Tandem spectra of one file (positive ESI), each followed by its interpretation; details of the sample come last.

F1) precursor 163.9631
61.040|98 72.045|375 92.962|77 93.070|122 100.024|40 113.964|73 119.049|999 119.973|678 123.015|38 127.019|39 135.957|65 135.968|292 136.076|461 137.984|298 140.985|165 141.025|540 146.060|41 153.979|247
Neutral losses: CO to 135.968, CO2 to 119.973. No confident formula. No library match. Energy setting: 20.

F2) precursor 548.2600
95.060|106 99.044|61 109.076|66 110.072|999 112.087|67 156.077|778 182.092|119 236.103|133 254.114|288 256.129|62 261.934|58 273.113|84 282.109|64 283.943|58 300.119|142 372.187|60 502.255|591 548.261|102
Ion formula probably C27H38N3O9+. Energy setting: 40.
Peaks:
m/z 95.060 C5H7N2+
m/z 99.044 C5H7O2+
m/z 109.076 C6H9N2+
m/z 110.072 C5H8N3+
m/z 112.087 C5H10N3+
m/z 156.077 C6H10N3O2+
m/z 182.092 C8H12N3O2+
m/z 236.103 C11H14N3O3+
m/z 254.114 C11H16N3O4+
m/z 256.129 C11H18N3O4+
m/z 273.113 C16H17O4+
m/z 282.109 C12H16N3O5+
m/z 300.119 C12H18N3O6+
m/z 502.255 C26H36N3O7+ (loss of CH2O2)
m/z 548.261 C27H38N3O9+ precursor

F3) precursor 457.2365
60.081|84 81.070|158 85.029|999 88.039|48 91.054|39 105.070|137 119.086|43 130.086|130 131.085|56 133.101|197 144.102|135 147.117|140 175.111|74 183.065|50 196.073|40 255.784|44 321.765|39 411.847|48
Ion formula probably C22H37N2O6S+. Energy setting: 40.
Peaks:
m/z 60.081 C3H10N+
m/z 81.070 C6H9+
m/z 85.029 C4H5O2+
m/z 88.039 C3H6NO2+
m/z 105.070 C8H9+
m/z 119.086 C9H11+
m/z 130.086 C6H12NO2+
m/z 131.085 C10H11+
m/z 133.101 C10H13+
m/z 144.102 C7H14NO2+
m/z 147.117 C11H15+
m/z 175.111 C12H15O+
m/z 183.065 C9H11O4+

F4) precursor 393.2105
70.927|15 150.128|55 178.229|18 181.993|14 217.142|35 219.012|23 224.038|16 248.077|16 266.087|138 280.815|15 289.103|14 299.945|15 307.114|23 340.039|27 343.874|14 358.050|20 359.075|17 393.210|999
Ion formula probably C16H34NaO9+. Another ion of the same compound would help confirm this. Energy setting: 40.

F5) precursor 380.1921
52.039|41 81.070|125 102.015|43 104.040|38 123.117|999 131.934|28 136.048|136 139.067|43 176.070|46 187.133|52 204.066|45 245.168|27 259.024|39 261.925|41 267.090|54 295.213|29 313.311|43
Ion formula probably C16H30NO9+. A better scan would help confirm this. Energy setting: 40.
Peaks:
m/z 81.070 C6H9+
m/z 123.117 C9H15+
m/z 176.070 C10H10NO2+
m/z 187.133 C10H19O3+ (loss of C6H11NO6)
m/z 204.066 C11H10NO3+ (loss of C5H20O6)

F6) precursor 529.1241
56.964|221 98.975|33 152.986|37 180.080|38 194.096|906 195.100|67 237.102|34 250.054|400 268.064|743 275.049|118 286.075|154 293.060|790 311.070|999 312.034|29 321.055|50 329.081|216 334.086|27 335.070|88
Candidate ion formulas, none certain: C20H25N4O11S+, score 0.45. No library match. Energy setting: 50.

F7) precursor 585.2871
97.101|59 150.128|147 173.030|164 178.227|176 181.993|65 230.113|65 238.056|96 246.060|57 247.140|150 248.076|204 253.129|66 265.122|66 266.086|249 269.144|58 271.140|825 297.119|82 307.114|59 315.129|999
Low-mass fragments fit 150.128 C10H16N+, 97.101 C7H13+. No confident formula. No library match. Energy setting: 50.

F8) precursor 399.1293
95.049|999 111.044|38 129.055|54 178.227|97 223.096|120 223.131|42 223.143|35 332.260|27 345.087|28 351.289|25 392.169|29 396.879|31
Neutral losses: C6H8O6 to 223.096. Low-mass fragments fit 129.055 C6H9O3+, 95.049 C6H7O+. No confident formula. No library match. Energy setting: 30.

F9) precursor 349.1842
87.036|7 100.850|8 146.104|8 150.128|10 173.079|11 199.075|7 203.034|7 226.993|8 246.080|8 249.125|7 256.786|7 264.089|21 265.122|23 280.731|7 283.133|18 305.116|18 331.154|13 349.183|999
Ion formula probably C14H30NaO8+. Another ion of the same compound would help confirm this. Energy setting: 30.

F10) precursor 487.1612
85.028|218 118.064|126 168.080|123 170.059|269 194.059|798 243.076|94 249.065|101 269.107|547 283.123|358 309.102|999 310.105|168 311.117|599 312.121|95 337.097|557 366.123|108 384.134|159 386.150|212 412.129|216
Likely formula C26H22N4O6 ([M+H]+, ion C26H23N4O6+). Energy setting: 30.
Peaks:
m/z 85.028 C4H5O2+
m/z 118.064 C8H8N+
m/z 168.080 C12H10N+
m/z 170.059 C11H8NO+
m/z 194.059 C13H8NO+
m/z 243.076 C13H11N2O3+
m/z 249.065 C15H9N2O2+
m/z 269.107 C19H13N2+
m/z 283.123 C20H15N2+
m/z 309.102 C21H13N2O+ (loss of C5H10N2O5)
m/z 311.117 C21H15N2O+ (loss of C5H8N2O5)
m/z 337.097 C22H13N2O2+ (loss of C4H10N2O4)
m/z 366.123 C23H16N3O2+ (loss of C3H7NO4)
m/z 386.150 C23H20N3O3+ (loss of C3H3NO3)
m/z 412.129 C24H18N3O4+ (loss of C2H5NO2)

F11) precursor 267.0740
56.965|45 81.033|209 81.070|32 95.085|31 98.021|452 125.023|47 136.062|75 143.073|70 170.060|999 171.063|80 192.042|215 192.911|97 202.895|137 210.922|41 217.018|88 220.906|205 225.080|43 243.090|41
Neutral losses: C2H5NO2 to 192.042. Low-mass fragments fit 136.062 C5H6N5+, 81.033 C5H5O+. No confident formula. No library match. Energy setting: 30.

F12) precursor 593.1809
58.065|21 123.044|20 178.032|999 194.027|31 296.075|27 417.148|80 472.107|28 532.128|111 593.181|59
Candidate ion formulas, none certain: C27H33N2O11S+, score 0.39. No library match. Energy setting: 25.

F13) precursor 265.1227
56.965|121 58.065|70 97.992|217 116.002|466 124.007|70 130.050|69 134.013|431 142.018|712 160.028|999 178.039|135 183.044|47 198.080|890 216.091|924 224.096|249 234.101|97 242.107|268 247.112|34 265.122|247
Likely calcium adduct ion: CaC12H21N2O2+. Energy setting: 30.

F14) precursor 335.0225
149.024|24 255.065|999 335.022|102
Ion formula probably C15H11O7S+. Energy setting: 25.
Peaks:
m/z 255.065 C15H11O4+ (loss of SO3)
m/z 335.022 C15H11O7S+ precursor

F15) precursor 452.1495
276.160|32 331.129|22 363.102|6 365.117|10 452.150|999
Likely formula C20H25N3O7S ([M+H]+, ion C20H26N3O7S+). A better scan would help confirm this. Energy setting: 10.
Peaks:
m/z 276.160 C16H22NO3+ (loss of C4H4N2O4S)
m/z 331.129 C17H19N2O5+ (loss of C3H7NO2S)
m/z 363.102 C17H19N2O5S+ (loss of C3H7NO2)
m/z 365.117 C17H21N2O5S+ (loss of C3H5NO2)
m/z 452.150 C20H26N3O7S+ precursor

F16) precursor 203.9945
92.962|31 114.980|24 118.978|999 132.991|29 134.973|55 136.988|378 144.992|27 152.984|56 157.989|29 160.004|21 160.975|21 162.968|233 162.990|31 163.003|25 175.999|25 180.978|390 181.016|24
Reads as inorganic or metal-containing ion. Energy setting: 20.

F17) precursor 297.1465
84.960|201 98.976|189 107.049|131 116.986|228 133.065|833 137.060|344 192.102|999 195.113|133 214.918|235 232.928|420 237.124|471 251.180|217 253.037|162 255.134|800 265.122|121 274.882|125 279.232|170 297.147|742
Low-mass fragments fit 137.060 C8H9O2+, 107.049 C7H7O+. No confident formula. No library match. Energy setting: 20.

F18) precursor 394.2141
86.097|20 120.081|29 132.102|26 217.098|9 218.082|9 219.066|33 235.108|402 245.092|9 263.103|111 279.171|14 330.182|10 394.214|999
Low-mass fragments fit 132.102 C6H14NO2+, 120.081 C8H10N+, 86.097 C5H12N+. No confident formula. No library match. Energy setting: 20.

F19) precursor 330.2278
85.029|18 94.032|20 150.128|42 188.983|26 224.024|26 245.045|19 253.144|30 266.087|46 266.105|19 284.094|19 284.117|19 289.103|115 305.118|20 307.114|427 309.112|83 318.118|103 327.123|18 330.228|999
Composition C17H32NO5+; not identified further. A better scan would help confirm this. Energy setting: 15.

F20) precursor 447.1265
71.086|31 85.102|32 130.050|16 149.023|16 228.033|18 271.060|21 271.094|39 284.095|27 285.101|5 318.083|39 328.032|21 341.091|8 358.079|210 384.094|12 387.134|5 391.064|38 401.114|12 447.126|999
Likely formula C18H26N2O7S2 ([M+H]+, ion C18H27N2O7S2+). Likely class: Carboxylic acids and derivatives. A better scan would help confirm this. Energy setting: 15.
Peaks:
m/z 71.086 C5H11+
m/z 85.102 C6H13+
m/z 130.050 C5H8NO3+
m/z 149.023 C8H5O3+
m/z 228.033 C9H10NO4S+
m/z 271.094 C12H19N2OS2+ (loss of C6H8O6)
m/z 284.095 C13H18NO4S+ (loss of C5H9NO3S)
m/z 318.083 C13H20NO4S2+ (loss of C5H7NO3)
m/z 328.032 C13H14NO5S2+ (loss of C5H13NO2)
m/z 358.079 C15H20NO5S2+ (loss of C3H7NO2)
m/z 384.094 C17H22NO5S2+ (loss of CH5NO2)
m/z 391.064 C14H19N2O7S2+ (loss of C4H8)
m/z 447.126 C18H27N2O7S2+ precursor

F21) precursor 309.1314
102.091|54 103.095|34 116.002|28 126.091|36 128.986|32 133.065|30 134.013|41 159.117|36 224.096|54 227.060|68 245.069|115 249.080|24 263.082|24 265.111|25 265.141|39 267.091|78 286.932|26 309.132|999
Neutral losses: CO2 to 265.141. Low-mass fragments fit 159.117 C12H15+, 126.091 C7H12NO+, 102.091 C5H12NO+. No confident formula. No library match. Energy setting: 30.

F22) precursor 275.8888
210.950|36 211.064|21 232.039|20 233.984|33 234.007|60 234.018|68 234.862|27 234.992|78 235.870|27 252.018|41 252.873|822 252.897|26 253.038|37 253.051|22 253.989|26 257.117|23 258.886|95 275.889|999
Reads as inorganic or metal-containing ion. Energy setting: 10.

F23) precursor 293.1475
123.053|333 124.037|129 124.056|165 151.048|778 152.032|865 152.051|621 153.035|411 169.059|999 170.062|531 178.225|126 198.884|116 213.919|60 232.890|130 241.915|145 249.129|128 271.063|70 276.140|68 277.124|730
Likely formula C13H22N2O4 ([M+Na]+, ion C13H22N2NaO4+). Energy setting: 30.
Peaks:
m/z 123.053 C4H8N2NaO+ (loss of C9H14O3)
m/z 124.037 C4H7NNaO2+ (loss of C9H15NO2)
m/z 151.048 C5H8N2NaO2+ (loss of C8H14O2)
m/z 152.032 C5H7NNaO3+ (loss of C8H15NO)
m/z 169.059 C5H10N2NaO3+ (loss of C8H12O)

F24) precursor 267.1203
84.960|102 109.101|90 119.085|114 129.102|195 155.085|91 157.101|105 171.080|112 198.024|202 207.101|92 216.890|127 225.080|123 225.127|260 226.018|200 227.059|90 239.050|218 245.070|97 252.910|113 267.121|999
Low-mass fragments fit 157.101 C12H13+, 129.102 C6H13N2O+, 109.101 C8H13+. No confident formula. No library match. Energy setting: 30.

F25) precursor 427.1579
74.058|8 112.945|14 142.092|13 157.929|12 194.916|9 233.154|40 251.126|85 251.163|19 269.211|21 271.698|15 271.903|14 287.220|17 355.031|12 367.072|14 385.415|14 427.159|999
Ion formula probably C18H28NaO10+. Energy setting: 10.

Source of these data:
Source given for the study: Homo sapiens
Study: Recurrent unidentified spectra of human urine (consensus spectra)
